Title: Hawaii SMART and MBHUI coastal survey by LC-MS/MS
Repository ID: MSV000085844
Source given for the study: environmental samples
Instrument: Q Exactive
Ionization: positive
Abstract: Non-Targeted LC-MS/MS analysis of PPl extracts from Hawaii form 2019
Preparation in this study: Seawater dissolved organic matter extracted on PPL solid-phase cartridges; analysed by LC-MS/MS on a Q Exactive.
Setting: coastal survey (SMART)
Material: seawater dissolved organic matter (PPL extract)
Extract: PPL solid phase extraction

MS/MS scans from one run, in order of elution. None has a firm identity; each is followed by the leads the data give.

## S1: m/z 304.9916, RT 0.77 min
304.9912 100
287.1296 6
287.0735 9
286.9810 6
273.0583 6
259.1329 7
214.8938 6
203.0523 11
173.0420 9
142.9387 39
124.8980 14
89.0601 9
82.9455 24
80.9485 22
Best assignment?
Precursor loses H2O to 286.9810, C6H10O5 to 142.9387. By mass alone: 89.0601 C4H9O2+. No confident formula. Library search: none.

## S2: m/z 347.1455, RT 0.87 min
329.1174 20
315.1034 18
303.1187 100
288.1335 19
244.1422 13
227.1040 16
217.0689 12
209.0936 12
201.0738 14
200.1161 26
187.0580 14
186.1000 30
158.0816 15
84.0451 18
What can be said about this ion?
By mass alone: 158.0816 C7H12NO3+, 84.0451 C4H6NO+. No confident formula. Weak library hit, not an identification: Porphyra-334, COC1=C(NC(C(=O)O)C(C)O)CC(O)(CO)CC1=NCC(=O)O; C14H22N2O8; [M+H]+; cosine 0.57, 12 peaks.

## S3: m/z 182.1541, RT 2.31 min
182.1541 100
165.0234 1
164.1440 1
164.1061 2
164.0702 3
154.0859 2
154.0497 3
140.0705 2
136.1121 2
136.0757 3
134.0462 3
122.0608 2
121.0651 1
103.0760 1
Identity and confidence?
Tentative composition C11H20NO+.

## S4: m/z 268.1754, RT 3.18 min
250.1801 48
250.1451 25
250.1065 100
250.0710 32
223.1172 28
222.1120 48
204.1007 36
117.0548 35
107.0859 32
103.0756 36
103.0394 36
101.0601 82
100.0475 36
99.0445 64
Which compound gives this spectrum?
Precursor loses C2H7N to 223.1172. By mass alone: 103.0756 C5H11O2+. No confident formula. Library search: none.

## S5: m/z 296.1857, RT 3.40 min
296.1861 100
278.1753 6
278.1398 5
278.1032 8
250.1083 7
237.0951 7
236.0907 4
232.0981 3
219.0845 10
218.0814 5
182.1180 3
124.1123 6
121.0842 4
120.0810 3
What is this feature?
Tentative composition C16H26NO4+.

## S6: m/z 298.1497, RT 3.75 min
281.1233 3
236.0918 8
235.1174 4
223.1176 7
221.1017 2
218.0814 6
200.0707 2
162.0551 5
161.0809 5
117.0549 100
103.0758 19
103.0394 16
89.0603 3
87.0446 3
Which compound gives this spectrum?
[M+NH4]+ of C11H20O8; best candidate, uncertain: COC(=O)COCCOCCOCCOCC(=O)O. Class: Carboxylic acids and derivatives. Confidence 0.57.
Chance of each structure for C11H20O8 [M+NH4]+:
- COC(=O)COCCOCCOCCOCC(=O)O, p=57%
- none of these, p=43%
Fragment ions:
- 103.0394: C4H7O3+ (C7H17NO5 lost)
- 103.0758: C5H11O2+ (C6H13NO6 lost)
- 117.0549: C5H9O3+ (C6H15NO5 lost)
- 161.0809: C7H13O4+ (C4H11NO4 lost)
- 162.0551: C9H8NO2+ (C2H16O6 lost)
- 223.1176: C9H19O6+ (C2H5NO2 lost)

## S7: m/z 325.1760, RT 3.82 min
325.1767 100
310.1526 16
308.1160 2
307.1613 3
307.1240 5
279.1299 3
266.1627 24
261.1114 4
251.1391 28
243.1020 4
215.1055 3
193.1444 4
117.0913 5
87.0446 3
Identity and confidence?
Tentative composition C16H25N2O5+. Another ion of the same compound would help confirm this. Confidence 0.61.
Fragment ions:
- 87.0446: C4H7O2+
- 117.0913: C6H13O2+
- 193.1444: C9H21O4+ (C7H4N2O lost)
- 243.1020: C15H15O3+ (CH10N2O2 lost)
- 251.1391: C13H19N2O3+ (C3H6O2 lost)
- 266.1627: C14H22N2O3+•
- 310.1526: C15H22N2O5+•
- 325.1767: precursor

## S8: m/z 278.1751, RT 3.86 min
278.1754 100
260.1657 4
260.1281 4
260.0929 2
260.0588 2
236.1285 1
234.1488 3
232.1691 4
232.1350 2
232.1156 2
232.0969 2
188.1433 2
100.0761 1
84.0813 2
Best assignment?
The ion is C16H24NO3+. Confidence 0.99.
Fragment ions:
- 84.0813: C5H10N+ (C11H14O3 lost)
- 100.0761: C5H10NO+ (C11H14O2 lost)
- 188.1433: C13H18N+ (C3H6O3 lost)
- 234.1488: C14H20NO2+ (C2H4O lost)
- 236.1285: C13H18NO3+ (C3H6 lost)
- 260.1657: C16H22NO2+ (H2O lost)
- 278.1754: precursor

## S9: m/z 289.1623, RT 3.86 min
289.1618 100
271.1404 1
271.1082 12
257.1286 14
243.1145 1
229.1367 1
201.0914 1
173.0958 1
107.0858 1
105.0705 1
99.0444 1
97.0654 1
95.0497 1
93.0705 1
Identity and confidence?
Tentative composition C12H26NaO6+. Another ion of the same compound would help confirm this.

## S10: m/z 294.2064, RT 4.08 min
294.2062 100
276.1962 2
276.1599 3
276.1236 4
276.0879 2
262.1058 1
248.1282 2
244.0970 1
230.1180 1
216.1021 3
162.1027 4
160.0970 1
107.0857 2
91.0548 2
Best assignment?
Tentative composition C17H28NO3+. This scan alone may not settle the call.

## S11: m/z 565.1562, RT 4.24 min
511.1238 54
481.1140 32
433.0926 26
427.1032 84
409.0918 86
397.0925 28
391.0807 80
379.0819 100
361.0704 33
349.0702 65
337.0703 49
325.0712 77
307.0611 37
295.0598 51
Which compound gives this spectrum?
The ion is C26H29O14+. Class: Flavonoids. Confidence 1.00.
Fragment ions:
- 295.0598: C17H11O5+
- 307.0611: C18H11O5+
- 325.0712: C18H13O6+
- 337.0703: C19H13O6+
- 397.0925: C21H17O8+ (C5H12O6 lost)
- 427.1032: C22H19O9+ (C4H10O5 lost)
- 433.0926: C24H17O8+ (C2H12O6 lost)
- 481.1140: C25H21O10+ (CH8O4 lost)
- 511.1238: C26H23O11+ (3 H2O lost)

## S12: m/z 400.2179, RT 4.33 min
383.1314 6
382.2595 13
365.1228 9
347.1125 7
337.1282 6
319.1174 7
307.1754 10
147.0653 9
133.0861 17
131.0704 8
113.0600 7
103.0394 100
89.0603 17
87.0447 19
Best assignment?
Tentative composition C16H34NO10+. Confidence 0.68.
Fragment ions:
- 87.0447: C4H7O2+
- 89.0603: C4H9O2+
- 103.0394: C4H7O3+
- 113.0600: C6H9O2+
- 131.0704: C6H11O3+
- 133.0861: C6H13O3+
- 147.0653: C6H11O4+
- 307.1754: C14H27O7+ (C2H7NO3 lost)

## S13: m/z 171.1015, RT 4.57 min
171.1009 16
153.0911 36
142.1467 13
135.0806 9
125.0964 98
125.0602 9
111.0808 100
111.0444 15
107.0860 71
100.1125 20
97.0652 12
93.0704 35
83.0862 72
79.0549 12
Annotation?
C9H15O3+; most likely C9H14O3 as [M+H]+. No structure assigned. Confidence 0.89.
Fragment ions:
- 79.0549: C6H7+ (C3H8O3 lost)
- 83.0862: C6H11+ (C3H4O3 lost)
- 93.0704: C7H9+ (C2H6O3 lost)
- 97.0652: C6H9O+ (C3H6O2 lost)
- 107.0860: C8H11+ (CH2O2 + H2O lost)
- 111.0444: C6H7O2+ (C3H8O lost)
- 111.0808: C7H11O+ (C2H4O2 lost)
- 125.0602: C7H9O2+ (C2H6O lost)
- 125.0964: C8H13O+ (CH2O2 lost)
- 135.0806: C9H11O+ (2 H2O lost)
- 153.0911: C9H13O2+ (H2O lost)
- 171.1009: precursor

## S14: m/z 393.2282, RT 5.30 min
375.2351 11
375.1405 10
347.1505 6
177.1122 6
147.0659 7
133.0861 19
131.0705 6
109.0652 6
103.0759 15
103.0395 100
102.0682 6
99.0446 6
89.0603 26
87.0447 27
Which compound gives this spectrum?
By mass alone: 147.0659 C6H11O4+, 133.0861 C6H13O3+, 131.0705 C6H11O3+, 109.0652 C7H9O+, 103.0759 C5H11O2+, 103.0395 C4H7O3+, 99.0446 C5H7O2+, 89.0603 C4H9O2+, 87.0447 C4H7O2+. Tentative formulas, best first: C22H33O6+ (72% of fragment height). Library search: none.

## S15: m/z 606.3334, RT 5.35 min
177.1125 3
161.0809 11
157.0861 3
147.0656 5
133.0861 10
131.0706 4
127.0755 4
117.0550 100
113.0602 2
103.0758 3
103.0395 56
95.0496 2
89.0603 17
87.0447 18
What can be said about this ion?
Likely COC(=O)COCCOCCOCCOCCOCCOCCOCCOCCOCCOCCOCC(=O)O (C25H48O15, [M+NH4]+). Class: Carboxylic acids and derivatives. Confidence 0.71.
Chance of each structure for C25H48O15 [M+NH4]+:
- COC(=O)COCCOCCOCCOCCOCCOCCOCCOCCOCCOCCOCC(=O)O, p=71%
- none of these, p=29%
Fragment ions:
- 87.0447: C4H7O2+
- 89.0603: C4H9O2+
- 103.0395: C4H7O3+
- 117.0550: C5H9O3+
- 127.0755: C7H11O2+
- 133.0861: C6H13O3+
- 147.0656: C6H11O4+
- 161.0809: C7H13O4+
